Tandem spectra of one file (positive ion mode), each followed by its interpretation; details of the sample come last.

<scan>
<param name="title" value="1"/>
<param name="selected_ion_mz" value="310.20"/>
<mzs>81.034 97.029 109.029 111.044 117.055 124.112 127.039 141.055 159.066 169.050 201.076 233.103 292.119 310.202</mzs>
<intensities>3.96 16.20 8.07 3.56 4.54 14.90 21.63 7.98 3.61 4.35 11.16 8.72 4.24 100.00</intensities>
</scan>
Fragments with one fitting formula: 127.039 C6H7O3+, 124.112 C8H14N+, 97.029 C5H5O2+. tR 2.9 min.

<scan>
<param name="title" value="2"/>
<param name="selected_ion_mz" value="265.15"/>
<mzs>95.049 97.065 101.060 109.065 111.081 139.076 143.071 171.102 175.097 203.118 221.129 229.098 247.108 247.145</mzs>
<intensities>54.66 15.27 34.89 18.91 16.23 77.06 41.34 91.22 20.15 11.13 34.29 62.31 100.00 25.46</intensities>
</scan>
Not annotated. tR 2.7 min.

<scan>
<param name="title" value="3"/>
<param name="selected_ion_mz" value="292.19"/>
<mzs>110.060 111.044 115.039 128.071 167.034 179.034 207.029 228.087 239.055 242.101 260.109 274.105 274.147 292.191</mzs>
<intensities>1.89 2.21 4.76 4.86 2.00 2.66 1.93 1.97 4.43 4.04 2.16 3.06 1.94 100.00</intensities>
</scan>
Fragments with one fitting formula: 128.071 C6H10NO2+, 115.039 C5H7O3+, 111.044 C6H7O2+. tR 2.7 min.

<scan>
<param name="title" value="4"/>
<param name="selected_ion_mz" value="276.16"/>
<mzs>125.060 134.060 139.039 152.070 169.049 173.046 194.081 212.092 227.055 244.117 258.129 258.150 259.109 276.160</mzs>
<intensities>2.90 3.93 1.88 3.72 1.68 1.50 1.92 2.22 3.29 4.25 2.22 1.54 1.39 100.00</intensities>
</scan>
Fragments with one fitting formula: 152.070 C8H10NO2+, 139.039 C7H7O3+, 125.060 C7H9O2+. tR 2.8 min.

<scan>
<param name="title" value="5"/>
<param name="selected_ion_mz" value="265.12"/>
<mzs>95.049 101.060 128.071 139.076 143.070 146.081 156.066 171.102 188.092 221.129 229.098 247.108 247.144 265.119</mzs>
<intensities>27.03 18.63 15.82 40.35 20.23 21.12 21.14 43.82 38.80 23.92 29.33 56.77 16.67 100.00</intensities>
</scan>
Fragments with one fitting formula: 171.102 C9H15O3+, 139.076 C8H11O2+, 95.049 C6H7O+. tR 2.8 min.

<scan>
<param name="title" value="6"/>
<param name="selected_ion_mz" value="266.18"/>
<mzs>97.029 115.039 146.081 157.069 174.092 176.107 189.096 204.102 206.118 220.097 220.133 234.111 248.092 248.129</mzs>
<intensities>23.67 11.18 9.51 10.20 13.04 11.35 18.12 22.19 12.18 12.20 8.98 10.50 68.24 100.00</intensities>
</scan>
Not annotated. tR 2.8 min.

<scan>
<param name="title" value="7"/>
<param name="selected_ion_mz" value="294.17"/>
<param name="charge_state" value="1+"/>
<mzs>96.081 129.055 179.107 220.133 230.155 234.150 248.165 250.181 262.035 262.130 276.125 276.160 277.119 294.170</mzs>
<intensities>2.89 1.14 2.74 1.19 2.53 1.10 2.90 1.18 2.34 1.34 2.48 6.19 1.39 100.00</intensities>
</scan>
Fragments with one fitting formula: 129.055 C6H9O3+, 96.081 C6H10N+. tR 2.8 min.

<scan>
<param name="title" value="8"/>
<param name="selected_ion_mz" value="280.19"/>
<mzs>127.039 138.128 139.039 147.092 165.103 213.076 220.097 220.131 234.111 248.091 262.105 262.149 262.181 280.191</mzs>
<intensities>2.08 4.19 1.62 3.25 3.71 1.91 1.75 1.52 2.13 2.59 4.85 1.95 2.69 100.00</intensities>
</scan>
Fragments with one fitting formula: 139.039 C7H7O3+, 138.128 C9H16N+, 127.039 C6H7O3+. tR 2.8 min.

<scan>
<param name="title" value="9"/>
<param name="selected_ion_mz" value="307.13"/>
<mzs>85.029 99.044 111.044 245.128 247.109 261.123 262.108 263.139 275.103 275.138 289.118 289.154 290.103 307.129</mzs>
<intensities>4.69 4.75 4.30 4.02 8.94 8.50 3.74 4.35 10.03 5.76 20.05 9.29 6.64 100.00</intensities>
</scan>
Fragments with one fitting formula: 111.044 C6H7O2+, 99.044 C5H7O2+, 85.029 C4H5O2+. tR 2.8 min.

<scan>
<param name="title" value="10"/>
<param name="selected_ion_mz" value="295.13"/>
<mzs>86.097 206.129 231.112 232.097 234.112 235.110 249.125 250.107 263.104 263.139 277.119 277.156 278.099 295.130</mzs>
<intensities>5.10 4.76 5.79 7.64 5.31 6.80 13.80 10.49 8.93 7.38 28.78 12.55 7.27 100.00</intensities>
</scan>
Fragments with one fitting formula: 86.097 C5H12N+. Commonly read as 86.097 (leucine or isoleucine immonium), though other structures fit. tR 2.8 min.

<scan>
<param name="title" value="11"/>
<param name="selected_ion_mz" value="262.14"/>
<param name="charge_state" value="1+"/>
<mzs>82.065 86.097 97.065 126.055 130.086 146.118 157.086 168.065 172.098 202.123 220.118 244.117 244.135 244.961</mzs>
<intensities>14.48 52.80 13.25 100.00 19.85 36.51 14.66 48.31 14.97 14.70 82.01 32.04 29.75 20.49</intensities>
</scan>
Fragments with one fitting formula: 168.065 C8H10NO3+, 126.055 C6H8NO2+, 86.097 C5H12N+. Commonly read as 86.097 (leucine or isoleucine immonium), though other structures fit. tR 2.6 min.

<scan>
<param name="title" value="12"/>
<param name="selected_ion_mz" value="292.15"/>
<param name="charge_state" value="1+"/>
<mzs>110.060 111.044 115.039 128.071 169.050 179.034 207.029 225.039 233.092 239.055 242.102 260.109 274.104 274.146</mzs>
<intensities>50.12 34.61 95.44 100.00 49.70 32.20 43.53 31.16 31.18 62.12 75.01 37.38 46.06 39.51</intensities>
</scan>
Fragments with one fitting formula: 128.071 C6H10NO2+, 115.039 C5H7O3+, 110.060 C6H8NO+. tR 2.7 min.

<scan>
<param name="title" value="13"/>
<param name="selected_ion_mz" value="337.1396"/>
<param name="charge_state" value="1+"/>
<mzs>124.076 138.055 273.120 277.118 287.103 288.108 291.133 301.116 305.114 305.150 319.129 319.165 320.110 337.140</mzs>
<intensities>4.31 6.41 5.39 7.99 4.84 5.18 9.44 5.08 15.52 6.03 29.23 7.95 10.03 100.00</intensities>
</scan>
Fragments with one fitting formula: 138.055 C7H8NO2+, 124.076 C7H10NO+. tR 2.8 min.

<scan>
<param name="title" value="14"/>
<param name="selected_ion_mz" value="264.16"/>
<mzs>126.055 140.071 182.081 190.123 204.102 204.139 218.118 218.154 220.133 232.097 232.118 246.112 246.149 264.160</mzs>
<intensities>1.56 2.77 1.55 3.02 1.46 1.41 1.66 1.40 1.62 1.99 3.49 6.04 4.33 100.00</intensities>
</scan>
Fragments with one fitting formula: 140.071 C7H10NO2+, 126.055 C6H8NO2+. tR 2.7 min.

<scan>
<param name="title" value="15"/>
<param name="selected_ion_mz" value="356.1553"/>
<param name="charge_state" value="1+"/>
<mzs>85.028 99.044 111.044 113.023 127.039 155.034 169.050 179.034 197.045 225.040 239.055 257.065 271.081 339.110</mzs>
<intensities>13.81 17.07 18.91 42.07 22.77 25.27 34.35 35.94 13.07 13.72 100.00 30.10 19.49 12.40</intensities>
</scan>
Fragments with one fitting formula: 155.034 C7H7O4+, 127.039 C6H7O3+, 113.023 C5H5O3+. tR 2.7 min.

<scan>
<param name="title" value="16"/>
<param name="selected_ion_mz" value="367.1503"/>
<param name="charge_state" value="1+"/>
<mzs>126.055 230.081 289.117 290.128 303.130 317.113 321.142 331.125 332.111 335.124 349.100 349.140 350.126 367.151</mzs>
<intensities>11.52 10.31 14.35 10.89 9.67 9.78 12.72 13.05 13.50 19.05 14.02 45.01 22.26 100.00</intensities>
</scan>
Fragments with one fitting formula: 126.055 C6H8NO2+. tR 2.8 min.

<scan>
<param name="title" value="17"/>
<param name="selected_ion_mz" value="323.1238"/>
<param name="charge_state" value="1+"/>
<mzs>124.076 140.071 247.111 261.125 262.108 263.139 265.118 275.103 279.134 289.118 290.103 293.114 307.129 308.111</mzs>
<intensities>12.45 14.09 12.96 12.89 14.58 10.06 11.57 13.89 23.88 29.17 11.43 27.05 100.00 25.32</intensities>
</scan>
Fragments with one fitting formula: 140.071 C7H10NO2+, 124.076 C7H10NO+. tR 2.6 min.

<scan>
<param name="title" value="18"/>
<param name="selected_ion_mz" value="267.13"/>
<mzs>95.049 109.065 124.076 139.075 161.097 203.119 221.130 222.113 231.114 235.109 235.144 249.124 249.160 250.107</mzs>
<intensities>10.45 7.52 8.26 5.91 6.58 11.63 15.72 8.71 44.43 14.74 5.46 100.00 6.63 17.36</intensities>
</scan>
Fragments with one fitting formula: 124.076 C7H10NO+, 109.065 C7H9O+, 95.049 C6H7O+. tR 2.7 min.

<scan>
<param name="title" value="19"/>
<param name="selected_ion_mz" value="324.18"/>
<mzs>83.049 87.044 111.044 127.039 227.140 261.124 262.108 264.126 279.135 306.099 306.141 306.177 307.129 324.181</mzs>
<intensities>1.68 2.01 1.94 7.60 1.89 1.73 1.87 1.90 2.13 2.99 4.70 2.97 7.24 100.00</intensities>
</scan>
Fragments with one fitting formula: 127.039 C6H7O3+, 111.044 C6H7O2+, 87.044 C4H7O2+. tR 2.7 min.

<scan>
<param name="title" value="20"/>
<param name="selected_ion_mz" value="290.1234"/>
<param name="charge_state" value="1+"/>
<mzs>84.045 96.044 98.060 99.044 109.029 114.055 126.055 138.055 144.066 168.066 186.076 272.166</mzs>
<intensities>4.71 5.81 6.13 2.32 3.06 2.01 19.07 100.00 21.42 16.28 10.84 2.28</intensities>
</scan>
Fragments with one fitting formula: 144.066 C6H10NO3+, 138.055 C7H8NO2+, 126.055 C6H8NO2+. tR 2.6 min.

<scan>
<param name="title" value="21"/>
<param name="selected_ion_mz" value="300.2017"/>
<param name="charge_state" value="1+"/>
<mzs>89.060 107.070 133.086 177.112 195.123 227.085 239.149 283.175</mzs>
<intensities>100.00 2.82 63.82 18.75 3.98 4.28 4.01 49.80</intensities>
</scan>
Fragments with one fitting formula: 89.060 C4H9O2+. Commonly read as 89.060 (polyethylene glycol unit), though other structures fit. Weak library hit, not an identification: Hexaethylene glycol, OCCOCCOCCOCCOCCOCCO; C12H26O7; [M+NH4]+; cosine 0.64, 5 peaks. tR 2.8 min.

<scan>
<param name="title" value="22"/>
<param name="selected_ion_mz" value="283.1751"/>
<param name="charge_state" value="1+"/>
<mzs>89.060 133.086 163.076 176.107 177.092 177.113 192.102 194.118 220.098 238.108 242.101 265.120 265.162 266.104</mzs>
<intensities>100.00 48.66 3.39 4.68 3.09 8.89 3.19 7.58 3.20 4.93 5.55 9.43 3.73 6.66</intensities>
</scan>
Fragments with one fitting formula: 133.086 C6H13O3+, 89.060 C4H9O2+. Commonly read as 133.086 (polyethylene glycol unit), 89.060 (polyethylene glycol unit), though other structures fit. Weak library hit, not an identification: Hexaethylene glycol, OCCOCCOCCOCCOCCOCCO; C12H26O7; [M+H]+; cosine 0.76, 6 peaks. tR 2.8 min.

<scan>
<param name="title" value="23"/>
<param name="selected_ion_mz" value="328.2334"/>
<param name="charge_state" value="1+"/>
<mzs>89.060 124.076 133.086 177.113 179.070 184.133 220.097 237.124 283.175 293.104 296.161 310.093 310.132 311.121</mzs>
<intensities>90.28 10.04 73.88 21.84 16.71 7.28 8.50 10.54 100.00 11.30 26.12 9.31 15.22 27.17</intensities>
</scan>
Fragments with one fitting formula: 124.076 C7H10NO+, 89.060 C4H9O2+. Commonly read as 89.060 (polyethylene glycol unit), though other structures fit. tR 2.9 min.

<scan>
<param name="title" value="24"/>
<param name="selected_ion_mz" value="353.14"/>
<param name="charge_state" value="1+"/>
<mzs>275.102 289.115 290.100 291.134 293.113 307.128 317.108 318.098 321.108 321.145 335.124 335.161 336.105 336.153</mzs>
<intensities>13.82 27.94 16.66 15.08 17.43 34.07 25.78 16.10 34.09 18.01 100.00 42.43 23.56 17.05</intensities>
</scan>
Reads as metal adduct ion. Confidence 0.64. tR 2.7 min.

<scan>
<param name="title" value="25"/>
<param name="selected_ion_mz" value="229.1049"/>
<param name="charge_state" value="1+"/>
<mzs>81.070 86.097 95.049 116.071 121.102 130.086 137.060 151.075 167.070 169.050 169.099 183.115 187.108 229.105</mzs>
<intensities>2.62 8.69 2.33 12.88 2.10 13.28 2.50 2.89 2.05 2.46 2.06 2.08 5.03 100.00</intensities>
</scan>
Fragments with one fitting formula: 169.050 C8H9O4+, 86.097 C5H12N+. Commonly read as 86.097 (leucine or isoleucine immonium), though other structures fit. tR 2.6 min.

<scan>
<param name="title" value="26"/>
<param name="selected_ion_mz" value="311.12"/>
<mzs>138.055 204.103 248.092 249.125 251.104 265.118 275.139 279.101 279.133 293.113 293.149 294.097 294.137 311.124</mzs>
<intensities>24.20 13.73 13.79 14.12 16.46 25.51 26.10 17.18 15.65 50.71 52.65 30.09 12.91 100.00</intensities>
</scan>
Fragments with one fitting formula: 138.055 C7H8NO2+. tR 2.6 min.

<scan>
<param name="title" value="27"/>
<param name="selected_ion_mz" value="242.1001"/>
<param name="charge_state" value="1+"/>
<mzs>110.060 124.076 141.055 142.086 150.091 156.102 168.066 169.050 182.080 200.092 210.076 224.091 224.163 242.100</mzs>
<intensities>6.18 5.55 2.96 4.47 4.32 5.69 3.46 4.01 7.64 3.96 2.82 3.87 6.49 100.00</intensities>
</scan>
Fragments with one fitting formula: 168.066 C8H10NO3+, 156.102 C8H14NO2+, 142.086 C7H12NO2+. tR 2.8 min.

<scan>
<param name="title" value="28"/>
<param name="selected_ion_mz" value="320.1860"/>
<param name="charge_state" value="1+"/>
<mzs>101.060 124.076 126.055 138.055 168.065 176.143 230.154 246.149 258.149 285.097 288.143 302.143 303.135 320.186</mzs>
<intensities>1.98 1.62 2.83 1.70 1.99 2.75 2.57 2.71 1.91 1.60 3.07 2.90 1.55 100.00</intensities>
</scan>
Fragments with one fitting formula: 168.065 C8H10NO3+, 126.055 C6H8NO2+, 101.060 C5H9O2+. tR 2.7 min.

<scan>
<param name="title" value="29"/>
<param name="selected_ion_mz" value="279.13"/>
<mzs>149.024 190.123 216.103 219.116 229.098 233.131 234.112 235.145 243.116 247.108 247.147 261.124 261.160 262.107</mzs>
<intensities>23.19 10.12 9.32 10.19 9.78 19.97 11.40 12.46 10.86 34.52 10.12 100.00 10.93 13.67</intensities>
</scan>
Unassigned. tR 2.9 min.

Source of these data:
Source given for the study: environmental samples
Instrument: Q Exactive
Setting: coral reef, Moorea
Extract: solid-phase extraction (PPL)
Material: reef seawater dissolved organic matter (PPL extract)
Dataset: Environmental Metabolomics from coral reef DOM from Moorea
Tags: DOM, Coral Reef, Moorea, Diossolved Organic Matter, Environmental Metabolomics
